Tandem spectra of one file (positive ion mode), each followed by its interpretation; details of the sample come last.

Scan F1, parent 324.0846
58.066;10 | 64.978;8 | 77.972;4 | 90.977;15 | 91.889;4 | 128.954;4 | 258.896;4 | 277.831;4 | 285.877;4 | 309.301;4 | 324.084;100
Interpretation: Composition C16H15NNaO5+; not identified further. Another ion of the same compound would help confirm this. RT = 3.4 min

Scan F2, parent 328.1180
98.984;4 | 282.076;33 <C16H12NO4+> | 283.080;5 | 284.092;83 <C16H14NO4+> | 300.087;100 <C16H14NO5+> | 301.090;16 | 302.103;39 <C16H16NO5+>
Interpretation: Tentative composition C18H18NO5+. This scan alone may not settle the call. Confidence 0.72. RT = 3.9 min

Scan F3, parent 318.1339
90.977;6 | 97.065;6 <C6H9O+> | 99.044;6 <C5H7O2+> | 101.060;4 <C5H9O2+> | 123.081;3 | 200.108;8 <C13H14NO+> | 228.102;5 <C14H14NO2+> | 244.097;6 <C14H14NO3+> | 264.022;4 | 272.092;69 <C15H14NO4+> | 273.095;17 | 285.095;4 | 290.103;100 <C15H16NO5+> | 291.106;21
Interpretation: C17H20NO5+; most likely C17H19NO5 as [M+H]+. No structure assigned. Confidence 0.85. RT = 3.7 min

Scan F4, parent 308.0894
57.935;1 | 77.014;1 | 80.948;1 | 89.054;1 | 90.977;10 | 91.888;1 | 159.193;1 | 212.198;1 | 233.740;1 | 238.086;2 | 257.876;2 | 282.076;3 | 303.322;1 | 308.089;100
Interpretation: Composition C16H15NNaO4+; not identified further. Another ion of the same compound would help confirm this. RT = 4.3 min

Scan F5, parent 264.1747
70.065;14 <C4H8N+> | 91.054;82 <C7H7+ benzyl/tropylium> | 92.058;6 | 105.070;69 <C8H9+> | 106.073;6 | 117.070;53 <C9H9+> | 155.086;19 <C12H11+> | 178.078;5 | 191.086;28 <C15H11+> | 205.102;12 <C16H13+ (*C=C1c2ccccc2CCc2ccccc21)> | 218.109;13 <C17H14+•> | 233.133;96 <C18H17+> | 234.136;21 | 264.175;100 <precursor>
Interpretation: Likely Nortriptyline, CNCCC=C1c2ccccc2CCc2ccccc21 (C19H21N, [M+H]+). Likely class: Dibenzocycloheptenes. Confidence 0.74. RT = 3.8 min.
Possible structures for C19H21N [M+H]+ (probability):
Nortriptyline, CNCCC=C1c2ccccc2CCc2ccccc21 (0.74)
none of these (0.26)

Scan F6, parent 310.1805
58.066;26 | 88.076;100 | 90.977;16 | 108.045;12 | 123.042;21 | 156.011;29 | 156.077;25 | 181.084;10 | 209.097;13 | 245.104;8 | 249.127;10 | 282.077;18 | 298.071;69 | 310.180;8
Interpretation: Tentative composition C20H24NO2+. Another ion of the same compound would help confirm this. RT = 3.5 min

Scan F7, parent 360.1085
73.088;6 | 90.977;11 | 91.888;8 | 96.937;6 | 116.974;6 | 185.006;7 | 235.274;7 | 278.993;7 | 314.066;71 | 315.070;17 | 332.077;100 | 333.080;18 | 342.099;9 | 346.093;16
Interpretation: Neutral losses: C2H4 to 332.077, C2H6O to 314.066. Formula candidates: C18H18NO7+ 0.86. The first would be C18H17NO7 as [M+H]+. If C18H18NO7+: assigned ions: 346.093 C17H16NO7+, 332.077 C16H14NO7+, 314.066 C16H12NO6+. RT = 3.3 min

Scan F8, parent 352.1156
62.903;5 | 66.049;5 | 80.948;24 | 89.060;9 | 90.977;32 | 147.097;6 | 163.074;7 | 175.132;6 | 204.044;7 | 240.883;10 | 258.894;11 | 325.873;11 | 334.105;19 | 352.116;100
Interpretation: Neutral losses: H2O to 334.105. RT = 4.2 min

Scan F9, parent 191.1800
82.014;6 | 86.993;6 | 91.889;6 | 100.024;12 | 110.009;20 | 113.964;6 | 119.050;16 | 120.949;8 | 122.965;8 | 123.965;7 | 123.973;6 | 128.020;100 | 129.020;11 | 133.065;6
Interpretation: Tentative composition C14H23+. This scan alone may not settle the call. Some main peaks are unassigned, so the spectrum may be mixed. RT = 4.8 min

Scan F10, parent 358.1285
51.028;3 | 57.039;3 | 88.013;3 | 90.977;4 | 266.081;34 <C16H12NO3+> | 267.085;5 | 284.092;15 <C16H14NO4+> | 285.095;4 | 304.880;4 | 312.087;88 <C17H14NO5+> | 313.090;14 | 330.097;100 <C17H16NO6+> | 331.101;16 | 336.895;4
Interpretation: C19H20NO6+; most likely C19H19NO6 as [M+H]+. No structure assigned. Confidence 0.88. RT = 3.8 min.
Possible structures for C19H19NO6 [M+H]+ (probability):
CCOC(=O)c1cn2c(cc1=O)-c1cc3c(cc1CC2)OCC(O)CO3 (0.10)
none of these (0.90)

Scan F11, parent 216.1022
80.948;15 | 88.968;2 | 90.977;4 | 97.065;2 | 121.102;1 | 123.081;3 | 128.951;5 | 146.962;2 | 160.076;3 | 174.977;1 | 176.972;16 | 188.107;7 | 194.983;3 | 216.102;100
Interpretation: Tentative composition C13H14NO2+. Another ion of the same compound would help confirm this. RT = 3.6 min

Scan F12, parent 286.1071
268.097;100 <C16H14NO3+> | 269.100;20 | 286.107;30 <precursor>
Interpretation: Likely Coumarin 343, O=C(O)c1cc2cc3c4c(c2oc1=O)CCCN4CCC3 (C16H15NO4, [M+H]+). Likely class: Coumarins and derivatives. Confidence 0.82. RT = 4.6 min.
Possible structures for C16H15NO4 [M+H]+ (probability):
Coumarin 343, O=C(O)c1cc2cc3c4c(c2oc1=O)CCCN4CCC3 (0.82)
none of these (0.18)

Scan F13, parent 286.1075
268.097;100 <C16H14NO3+> | 269.100;19 | 286.108;32 <precursor>
Interpretation: Likely Coumarin 343, O=C(O)c1cc2cc3c4c(c2oc1=O)CCCN4CCC3 (C16H15NO4, [M+H]+). Confidence 0.82. RT = 4.3 min.
Possible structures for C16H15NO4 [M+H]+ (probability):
Coumarin 343, O=C(O)c1cc2cc3c4c(c2oc1=O)CCCN4CCC3 (0.82)
none of these (0.18)

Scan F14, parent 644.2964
268.097;100 <C16H14NO3+> | 269.100;18 | 286.107;31 <C16H16NO4+> | 287.111;5 | 314.139;35 <C18H20NO4+> | 315.142;8
Interpretation: Tentative composition C36H42N3O8+. Another ion of the same compound would help confirm this. Confidence 0.52. RT = 4.6 min

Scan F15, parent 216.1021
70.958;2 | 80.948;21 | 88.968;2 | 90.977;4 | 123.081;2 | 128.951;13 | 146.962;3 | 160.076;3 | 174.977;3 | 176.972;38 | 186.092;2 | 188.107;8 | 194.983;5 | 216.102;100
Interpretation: Tentative composition C13H14NO2+. Another ion of the same compound would help confirm this. RT = 4.3 min

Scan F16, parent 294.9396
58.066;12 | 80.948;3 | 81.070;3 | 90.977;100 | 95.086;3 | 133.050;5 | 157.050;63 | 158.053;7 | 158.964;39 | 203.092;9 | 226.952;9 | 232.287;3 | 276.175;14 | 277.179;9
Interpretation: No annotation. RT = 3.6 min

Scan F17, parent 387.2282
74.097;100 <C4H12N+> | 75.100;4 | 268.097;82 | 269.100;15 | 286.107;25 <C16H16NO4+> | 287.111;4 | 314.139;12 <C18H20NO4+> | 315.142;3
Interpretation: C22H31N2O4+; most likely C22H30N2O4 as [M+H]+. No structure assigned. Confidence 0.90. RT = 4.6 min

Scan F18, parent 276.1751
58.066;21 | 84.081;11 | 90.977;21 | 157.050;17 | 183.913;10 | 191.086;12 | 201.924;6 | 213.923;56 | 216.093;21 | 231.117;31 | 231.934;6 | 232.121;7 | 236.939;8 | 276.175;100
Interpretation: Composition C20H22N+; not identified further. RT = 3.7 min

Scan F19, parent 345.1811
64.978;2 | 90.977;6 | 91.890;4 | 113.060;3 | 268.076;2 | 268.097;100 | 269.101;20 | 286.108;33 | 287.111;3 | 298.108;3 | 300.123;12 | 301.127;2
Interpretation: Neutral losses: C2H7N to 300.123, C3H9N to 286.108. Formula candidates: C19H25N2O4+ 0.51. The first would be C19H24N2O4 as [M+H]+. If C19H25N2O4+: fragment formulas: 300.123 C17H18NO4+, 286.108 C16H16NO4+, 268.097 C16H14NO3+. RT = 4.3 min

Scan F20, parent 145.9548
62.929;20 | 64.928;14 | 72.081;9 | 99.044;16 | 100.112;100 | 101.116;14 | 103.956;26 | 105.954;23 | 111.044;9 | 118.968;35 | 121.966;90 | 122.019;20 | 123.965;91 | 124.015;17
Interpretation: No annotation. RT = 4.4 min

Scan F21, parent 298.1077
80.948;4 | 90.977;6 | 91.890;5 | 93.913;4 | 184.889;46 | 252.065;16 <C15H10NO3+> | 266.081;49 <C16H12NO3+> | 267.085;13 | 268.097;100 <C16H14NO3+> | 270.076;63 <C15H12NO4+> | 271.080;6 | 284.092;38 <C16H14NO4+> | 285.095;5 | 286.108;23
Interpretation: C17H16NO4+; most likely C17H15NO4 as [M+H]+. No structure assigned. Confidence 0.83. RT = 4.4 min

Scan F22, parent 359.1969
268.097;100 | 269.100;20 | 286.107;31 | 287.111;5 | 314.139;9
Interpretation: Tentative composition C20H27N2O4+. Some main peaks are unassigned, so the spectrum may be mixed. RT = 4.6 min

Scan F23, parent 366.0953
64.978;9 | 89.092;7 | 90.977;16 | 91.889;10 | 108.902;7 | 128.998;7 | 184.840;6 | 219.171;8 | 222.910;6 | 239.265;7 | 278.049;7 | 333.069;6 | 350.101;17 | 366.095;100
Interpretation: Tentative composition C18H17NNaO6+. This scan alone may not settle the call. RT = 3.4 min

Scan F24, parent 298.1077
90.977;22 | 111.939;7 | 129.956;8 | 145.147;8 | 181.086;10 | 184.889;32 | 210.091;8 <C14H12NO+> | 253.883;8 | 266.081;84 <C16H12NO3+> | 267.085;15 | 284.092;35 <C16H14NO4+> | 298.108;100 <precursor>
Interpretation: C17H16NO4+; most likely C17H15NO4 as [M+H]+. No structure assigned. Confidence 0.86. RT = 3.5 min

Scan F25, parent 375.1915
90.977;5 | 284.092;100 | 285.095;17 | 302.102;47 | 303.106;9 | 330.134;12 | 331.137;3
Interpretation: Tentative composition C20H27N2O5+. Some main peaks are unassigned, so the spectrum may be mixed. RT = 3.8 min

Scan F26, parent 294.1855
58.066;99 <C3H8N+> | 59.069;3 | 84.081;41 <C5H10N+> | 88.076;2 | 90.977;10 | 158.964;4 | 216.093;6 | 231.117;8 <C18H15+> | 276.175;100 <C20H22N+> | 277.178;24 | 294.186;2 <precursor>
Interpretation: [M+H]+ of C20H23NO; a weak lead is E-10-Hydroxyamitriptyline, CN(C)CCC=C1c2ccccc2CC(O)c2ccccc21 or something close to it. Confidence 0.51. RT = 3.5 min.
Possible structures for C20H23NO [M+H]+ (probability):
E-10-Hydroxyamitriptyline, CN(C)CCC=C1c2ccccc2CC(O)c2ccccc21 (0.41)
CN(C)CCCC1(O)c2ccccc2C=Cc2ccccc21 (0.05)
none of these (0.54)

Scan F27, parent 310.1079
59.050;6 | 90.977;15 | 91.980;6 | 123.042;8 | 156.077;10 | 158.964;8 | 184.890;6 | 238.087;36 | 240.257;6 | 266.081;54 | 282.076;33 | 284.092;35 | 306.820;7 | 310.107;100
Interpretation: Neutral losses: C2H4 to 282.076. Formula candidates: C18H16NO4+ 0.88. If C18H16NO4+: main product ions: 284.092 C16H14NO4+, 282.076 C16H12NO4+, 266.081 C16H12NO3+, 238.087 C15H12NO2+, 59.050 C3H7O+. RT = 4.0 min

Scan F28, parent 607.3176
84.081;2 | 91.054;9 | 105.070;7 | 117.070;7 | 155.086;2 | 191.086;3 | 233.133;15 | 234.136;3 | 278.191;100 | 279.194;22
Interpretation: Unknown. RT = 3.8 min

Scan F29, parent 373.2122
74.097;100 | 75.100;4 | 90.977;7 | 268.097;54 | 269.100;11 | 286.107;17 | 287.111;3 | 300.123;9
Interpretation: Formula candidates: C21H29N2O4+ 0.34. RT = 4.3 min

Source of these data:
Acquired on: Q Exactive
Study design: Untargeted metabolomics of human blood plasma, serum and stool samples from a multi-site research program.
Run type: standard
Project: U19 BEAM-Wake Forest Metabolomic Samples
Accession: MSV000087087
